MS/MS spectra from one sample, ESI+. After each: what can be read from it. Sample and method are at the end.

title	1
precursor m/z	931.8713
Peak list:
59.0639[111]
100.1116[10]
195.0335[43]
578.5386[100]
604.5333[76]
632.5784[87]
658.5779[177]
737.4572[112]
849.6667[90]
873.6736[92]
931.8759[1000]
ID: Ion formula probably C59H115N2O5+. Another ion of the same compound would help confirm this. It comes off at 11.3 min.

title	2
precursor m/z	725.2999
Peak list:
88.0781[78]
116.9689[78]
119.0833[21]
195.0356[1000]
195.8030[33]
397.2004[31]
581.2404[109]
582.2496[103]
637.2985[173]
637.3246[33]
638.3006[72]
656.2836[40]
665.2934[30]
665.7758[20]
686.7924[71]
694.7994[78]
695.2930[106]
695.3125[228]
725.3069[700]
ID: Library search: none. No formula scored well. Neutral losses: CH2O to 695.2930. It comes off at 2.7 min.

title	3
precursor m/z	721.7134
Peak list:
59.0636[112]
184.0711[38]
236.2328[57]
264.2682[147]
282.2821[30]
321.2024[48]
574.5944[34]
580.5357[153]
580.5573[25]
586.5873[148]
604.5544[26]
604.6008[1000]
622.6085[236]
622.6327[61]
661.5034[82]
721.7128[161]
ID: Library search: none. Ranked ion formulas (unconfirmed): C46H93N2O3+, score 0.09. It comes off at 8.6 min.

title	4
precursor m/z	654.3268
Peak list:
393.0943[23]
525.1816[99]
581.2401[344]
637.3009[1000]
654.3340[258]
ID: Ion formula probably C33H54NO8P2+. It comes off at 4.5 min.

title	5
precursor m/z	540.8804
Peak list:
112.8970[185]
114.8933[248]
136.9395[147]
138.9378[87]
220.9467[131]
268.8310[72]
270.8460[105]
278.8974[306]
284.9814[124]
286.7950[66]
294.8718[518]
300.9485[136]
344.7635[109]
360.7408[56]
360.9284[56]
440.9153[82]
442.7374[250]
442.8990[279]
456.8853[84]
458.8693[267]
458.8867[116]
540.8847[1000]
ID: Likely inorganic or metal-containing ion. Estimated probability 0.80. It comes off at 0.4 min.

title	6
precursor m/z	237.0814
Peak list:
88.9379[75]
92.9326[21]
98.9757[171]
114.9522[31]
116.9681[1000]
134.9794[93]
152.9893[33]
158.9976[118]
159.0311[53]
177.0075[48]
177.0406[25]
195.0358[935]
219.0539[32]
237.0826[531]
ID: Likely calcium adduct ion: CaC8H21O3S+. Estimated probability 0.93. It comes off at 18.6 min.

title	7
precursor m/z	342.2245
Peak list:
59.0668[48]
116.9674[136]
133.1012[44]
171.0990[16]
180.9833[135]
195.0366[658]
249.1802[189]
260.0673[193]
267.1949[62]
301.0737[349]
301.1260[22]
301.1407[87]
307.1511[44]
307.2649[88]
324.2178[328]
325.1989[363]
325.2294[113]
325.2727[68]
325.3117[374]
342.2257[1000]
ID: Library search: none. No formula scored well. Neutral losses: NH3 to 325.1989, H2O to 324.2178. It comes off at 12.5 min.

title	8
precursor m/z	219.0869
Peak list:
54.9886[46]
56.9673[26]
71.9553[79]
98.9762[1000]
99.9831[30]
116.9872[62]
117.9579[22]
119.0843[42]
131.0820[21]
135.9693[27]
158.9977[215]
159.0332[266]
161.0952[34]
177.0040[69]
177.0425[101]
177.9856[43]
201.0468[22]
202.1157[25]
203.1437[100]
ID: Likely metal adduct ion. Estimated probability 0.71. It comes off at 11.5 min.

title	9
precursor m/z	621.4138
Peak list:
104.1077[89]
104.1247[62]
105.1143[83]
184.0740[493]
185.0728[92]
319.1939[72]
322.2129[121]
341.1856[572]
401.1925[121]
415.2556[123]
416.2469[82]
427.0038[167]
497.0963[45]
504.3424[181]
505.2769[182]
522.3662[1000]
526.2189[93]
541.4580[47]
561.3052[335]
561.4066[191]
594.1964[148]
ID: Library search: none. No formula scored well. By mass alone: 105.1143 C3H13N4+, 104.1077 C5H14NO+. It comes off at 2.0 min.

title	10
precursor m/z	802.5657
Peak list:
184.0736[816] C5H15NO4P+
185.0760[145]
385.2709[662] C18H42O6P+
418.3060[350] C22H45NO4P+
661.5555[230]
744.5880[1000]
774.5939[143]
774.6232[34]
775.5938[120]
786.5914[56]
800.0934[41]
ID: Ion formula probably C47H81NO7P+. Estimated probability 0.62. It comes off at 7.3 min.

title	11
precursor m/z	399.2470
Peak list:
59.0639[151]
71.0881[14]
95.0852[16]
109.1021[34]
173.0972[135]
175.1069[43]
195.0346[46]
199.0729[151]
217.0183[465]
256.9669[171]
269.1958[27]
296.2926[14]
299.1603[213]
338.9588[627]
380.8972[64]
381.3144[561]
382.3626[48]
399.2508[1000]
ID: Ion formula probably C18H40O7P+. This spectrum alone may not be enough to confirm it. It comes off at 15.6 min.

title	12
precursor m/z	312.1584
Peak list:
69.0722[62]
84.0819[45] C5H10N+ tetrahydropyridinium (piperidine type)
112.0766[181] C6H10NO+
115.0546[47] C9H7+
118.0834[21]
131.0492[45] C9H7O+
141.0705[635] C11H9+
149.0267[24]
151.0996[24]
169.0660[519] C12H9O+
197.0610[107] C13H9O2+
199.0784[194]
227.0707[974] C14H11O3+ loss of C5H11N
228.9058[29]
277.2028[32]
312.1599[1000] C19H22NO3+ (precursor)
ID: Likely Piperettine, O=C(C=CC=CC=Cc1ccc2c(c1)OCO2)N1CCCCC1 (C19H21NO3, [M+H]+). Estimated probability 0.71. It comes off at 0.8 min.
Candidates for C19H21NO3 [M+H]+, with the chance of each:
- Piperettine, O=C(C=CC=CC=Cc1ccc2c(c1)OCO2)N1CCCCC1 0.71
- something else 0.29

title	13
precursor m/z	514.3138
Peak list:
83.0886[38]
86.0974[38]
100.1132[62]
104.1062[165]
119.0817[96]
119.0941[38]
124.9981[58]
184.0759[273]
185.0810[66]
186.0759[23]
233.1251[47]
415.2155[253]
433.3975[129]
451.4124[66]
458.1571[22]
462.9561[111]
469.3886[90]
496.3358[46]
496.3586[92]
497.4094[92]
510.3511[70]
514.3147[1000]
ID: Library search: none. No formula scored well. By mass alone: 104.1062 C5H14NO+, 100.1132 C6H14N+, 86.0974 C5H12N+. Possible markers: 104.1062 (choline). It comes off at 2.1 min.

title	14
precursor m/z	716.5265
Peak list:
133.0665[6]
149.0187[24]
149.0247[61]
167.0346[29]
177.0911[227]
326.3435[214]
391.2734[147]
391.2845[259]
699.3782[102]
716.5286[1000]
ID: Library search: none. Ranked ion formulas (unconfirmed): C39H74NO10+, score 0.37. It comes off at 4.2 min.

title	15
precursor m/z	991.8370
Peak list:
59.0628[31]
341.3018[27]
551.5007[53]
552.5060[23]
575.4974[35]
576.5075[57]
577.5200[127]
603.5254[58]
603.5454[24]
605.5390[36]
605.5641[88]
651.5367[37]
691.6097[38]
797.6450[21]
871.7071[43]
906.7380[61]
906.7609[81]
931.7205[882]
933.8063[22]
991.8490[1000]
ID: Ion formula probably C63H111N2O6+. Another ion of the same compound would help confirm this. It comes off at 10.6 min.

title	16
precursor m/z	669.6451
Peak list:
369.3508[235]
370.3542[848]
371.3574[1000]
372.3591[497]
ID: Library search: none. Ranked ion formulas (unconfirmed): C41H85N2O4+, score 0.15. It comes off at 10.8 min.

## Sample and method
Organism: Homo sapiens
Treatment: aromatase inhibitor therapy
Method: positive mode
Time: 3 months
Material: serum
Clinical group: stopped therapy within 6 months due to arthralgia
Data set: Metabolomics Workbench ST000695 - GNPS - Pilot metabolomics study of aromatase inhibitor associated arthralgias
